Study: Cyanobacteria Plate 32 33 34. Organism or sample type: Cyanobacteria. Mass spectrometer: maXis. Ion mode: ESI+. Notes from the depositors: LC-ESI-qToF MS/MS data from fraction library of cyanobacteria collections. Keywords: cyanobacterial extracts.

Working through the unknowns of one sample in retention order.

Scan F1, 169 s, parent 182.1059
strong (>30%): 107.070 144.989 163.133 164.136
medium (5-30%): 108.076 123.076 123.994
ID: Not annotated.

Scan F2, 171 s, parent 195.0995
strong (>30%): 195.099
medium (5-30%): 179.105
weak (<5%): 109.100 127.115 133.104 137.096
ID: The ion is C9H16NaO3+.

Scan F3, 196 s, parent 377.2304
strong (>30%): 377.230 [precursor]
medium (5-30%): 181.120 [C9H18NaO2+] 195.100
weak (<5%): 107.084 109.100 [C8H13+] 119.088 136.121 145.055 163.113 207.098 [C10H16NaO3+] 221.115 [C11H18NaO3+] 358.216 359.220 [C20H32NaO4+ (loss of H2O)] 375.127 375.212
ID: Ion formula probably C20H34NaO5+.
